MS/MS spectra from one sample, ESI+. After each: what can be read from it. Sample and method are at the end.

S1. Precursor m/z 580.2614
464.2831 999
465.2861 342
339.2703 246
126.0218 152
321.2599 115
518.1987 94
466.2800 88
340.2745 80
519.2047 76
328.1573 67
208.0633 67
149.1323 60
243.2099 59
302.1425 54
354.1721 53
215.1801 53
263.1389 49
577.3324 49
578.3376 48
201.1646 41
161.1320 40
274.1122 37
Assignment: The ion is C26H46NO9S2+. Eluted at 4.4 min.

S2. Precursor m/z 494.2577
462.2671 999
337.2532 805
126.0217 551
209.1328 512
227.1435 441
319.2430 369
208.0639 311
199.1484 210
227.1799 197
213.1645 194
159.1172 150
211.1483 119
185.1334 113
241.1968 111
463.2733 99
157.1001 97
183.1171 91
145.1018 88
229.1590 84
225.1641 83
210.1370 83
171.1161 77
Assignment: Candidate ion formulas, none certain: C26H40NO6S+ (score 0.90, explains 87%). If right, neutral C26H39NO6S, [M+H]+. If C26H40NO6S+: assigned ions: 337.2532 C24H33O+, 319.2430 C24H31+, 229.1590 C16H21O+, 227.1799 C17H23+, 227.1435 C16H19O+, 225.1641 C17H21+, 213.1645 C16H21+, 211.1483 C16H19+, 209.1328 C16H17+, 208.0639 C7H14NO4S+, 199.1484 C15H19+, 185.1334 C14H17+, 183.1171 C14H15+, 171.1161 C13H15+, 159.1172 C12H15+, 145.1018 C11H13+, 126.0217 C2H8NO3S+. Eluted at 4.5 min.

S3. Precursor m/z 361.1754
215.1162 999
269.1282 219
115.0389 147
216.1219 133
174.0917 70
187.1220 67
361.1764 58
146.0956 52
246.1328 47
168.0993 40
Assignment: Ion formula probably C19H25N2O5+. Confidence 0.70. Eluted at 4.8 min.
Peaks: 115.0389 = C5H7O3+; 146.0956 = C10H12N+; 174.0917 = C11H12NO+; 246.1328 = C11H20NO5+; 269.1282 = C16H17N2O2+ (loss of C3H8O3); 361.1764 = precursor

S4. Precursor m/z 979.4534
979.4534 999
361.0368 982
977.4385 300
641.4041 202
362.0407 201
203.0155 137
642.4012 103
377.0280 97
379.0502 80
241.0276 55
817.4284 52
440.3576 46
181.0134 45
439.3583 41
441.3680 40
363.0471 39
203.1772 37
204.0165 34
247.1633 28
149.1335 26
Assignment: Likely Betavulgaroside III, CC1(C)CCC2(C(=O)OC3OC(CO)C(O)C(O)C3O)CCC3(C)C(=CCC4C5(C)CCC(OC6OC(C(=O)O)C(O)C(OC(OCC(=O)O)C(O)C(=O)O)C6O)C(C)(C)C5CCC43C)C2C1 or a close isomer (C47H72O20, [M+Na]+). Class: Prenol lipids. Confidence 0.77. Eluted at 5.1 min.
Ranked candidates for C47H72O20 [M+Na]+: Betavulgaroside III, CC1(C)CCC2(C(=O)OC3OC(CO)C(O)C(O)C3O)CCC3(C)C(=CCC4C5(C)CCC(OC6OC(C(=O)O)C(O)C(OC(OCC(=O)O)C(O)C(=O)O)C6O)C(C)(C)C5CCC43C)C2C1: 77%; something else: 23%
Peaks: 181.0134 = C8H5O5+; 203.0155 = C5H8NaO7+; 361.0368 = C11H14NaO12+; 379.0502 = C13H15O13+; 439.3583 = C30H47O2+; 979.4534 = precursor

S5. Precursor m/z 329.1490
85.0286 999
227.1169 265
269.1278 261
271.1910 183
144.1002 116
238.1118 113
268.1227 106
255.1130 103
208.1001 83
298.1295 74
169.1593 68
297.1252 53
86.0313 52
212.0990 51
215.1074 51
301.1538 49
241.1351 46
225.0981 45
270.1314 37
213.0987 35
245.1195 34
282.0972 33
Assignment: Mass differences fit C2H4O2 to 269.1278. Fragments with one fitting formula: 85.0286 C4H5O2+. Eluted at 5.2 min.

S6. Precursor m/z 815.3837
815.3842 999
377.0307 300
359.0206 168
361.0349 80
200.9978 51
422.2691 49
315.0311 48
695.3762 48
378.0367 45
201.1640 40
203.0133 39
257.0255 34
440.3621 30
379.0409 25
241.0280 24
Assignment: Ion formula probably C41H60NaO15+. Eluted at 6.2 min.

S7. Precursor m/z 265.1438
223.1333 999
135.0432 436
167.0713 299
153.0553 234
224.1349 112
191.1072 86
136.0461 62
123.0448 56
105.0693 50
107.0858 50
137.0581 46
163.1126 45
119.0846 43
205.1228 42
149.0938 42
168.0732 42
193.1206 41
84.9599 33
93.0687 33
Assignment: Ion formula probably C15H21O4+. The call may need more than this one scan. Confidence 0.67. Eluted at 6.3 min.
Peaks: 105.0693 = C8H9+; 107.0858 = C8H11+; 119.0846 = C9H11+; 123.0448 = C7H7O2+; 135.0432 = C8H7O2+; 153.0553 = C8H9O3+; 163.1126 = C11H15O+; 191.1072 = C12H15O2+ (loss of C3H6O2); 205.1228 = C13H17O2+ (loss of C2H4O2); 223.1333 = C13H19O3+ (loss of C2H2O)

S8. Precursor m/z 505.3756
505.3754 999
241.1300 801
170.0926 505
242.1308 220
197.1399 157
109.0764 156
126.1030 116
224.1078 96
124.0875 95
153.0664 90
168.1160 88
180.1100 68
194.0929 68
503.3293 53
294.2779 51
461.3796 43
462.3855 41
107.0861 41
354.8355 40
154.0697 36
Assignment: Tentatively CCCCCCCCC=CCCCCCCCC(=O)NCCC(=O)NC(Cc1cncn1C)C(=O)O or a related isomer (C28H48N4O4, [M+H]+). Class: Carboxylic acids and derivatives. Confidence 0.68. Eluted at 6.4 min.
Ranked candidates for C28H48N4O4 [M+H]+: CCCCCCCCC=CCCCCCCCC(=O)NCCC(=O)NC(Cc1cncn1C)C(=O)O: 68%; something else: 32%
Peaks: 107.0861 = C8H11+; 109.0764 = C6H9N2+; 124.0875 = C6H10N3+; 126.1030 = C6H12N3+; 153.0664 = C7H9N2O2+; 170.0926 = C7H12N3O2+; 194.0929 = C9H12N3O2+; 197.1399 = C9H17N4O+; 224.1078 = C15H14NO+; 241.1300 = C10H17N4O3+; 505.3754 = precursor

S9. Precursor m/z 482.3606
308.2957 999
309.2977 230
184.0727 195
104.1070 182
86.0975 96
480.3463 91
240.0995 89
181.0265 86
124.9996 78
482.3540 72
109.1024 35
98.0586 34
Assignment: The ion is C24H53NO6P+. Some main peaks are unassigned, so the spectrum may be mixed. Eluted at 6.8 min.

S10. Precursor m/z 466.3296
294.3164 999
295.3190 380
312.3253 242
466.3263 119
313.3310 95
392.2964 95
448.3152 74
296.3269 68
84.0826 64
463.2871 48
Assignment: Ion formula probably C23H49NO6P+. The call may need more than this one scan. Confidence 0.72. Eluted at 7.3 min.
Peaks: 294.3164 = C20H40N+; 312.3253 = C20H42NO+; 466.3263 = precursor

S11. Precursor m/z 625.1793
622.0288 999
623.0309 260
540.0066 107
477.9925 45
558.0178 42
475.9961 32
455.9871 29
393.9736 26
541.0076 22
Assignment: The ion is C28H33O16+. Some main peaks are unassigned, so the spectrum may be mixed. Eluted at 7.4 min.

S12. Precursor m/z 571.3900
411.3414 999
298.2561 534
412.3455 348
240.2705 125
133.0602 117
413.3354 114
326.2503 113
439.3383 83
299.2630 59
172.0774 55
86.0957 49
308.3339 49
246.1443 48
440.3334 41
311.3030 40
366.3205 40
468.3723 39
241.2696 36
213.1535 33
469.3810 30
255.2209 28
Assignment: Ion formula probably C29H55N4O5S+. Class: Carboxylic acids and derivatives. Confidence 0.70. Eluted at 8.1 min.
Peaks: 86.0957 = C5H12N+; 133.0602 = C4H9N2O3+; 246.1443 = C10H20N3O4+; 298.2561 = C18H36NS+; 326.2503 = C19H36NOS+; 411.3414 = C24H47N2OS+

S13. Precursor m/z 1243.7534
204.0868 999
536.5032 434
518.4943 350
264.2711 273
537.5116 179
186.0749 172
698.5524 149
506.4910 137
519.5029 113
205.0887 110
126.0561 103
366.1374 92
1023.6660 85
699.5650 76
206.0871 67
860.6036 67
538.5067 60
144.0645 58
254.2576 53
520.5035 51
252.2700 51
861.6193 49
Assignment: Ion formula probably C60H111N2O24+. Eluted at 9.0 min.

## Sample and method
Sample origin: Acinonyx jubatus
Acquired on: maXis
Study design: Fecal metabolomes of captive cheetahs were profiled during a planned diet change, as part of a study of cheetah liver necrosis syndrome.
Sample: extract: 50% methanol; material: feces; method: C18 UHPLC, maXis Q-TOF, positive mode; treatment: beef-only diet
Study: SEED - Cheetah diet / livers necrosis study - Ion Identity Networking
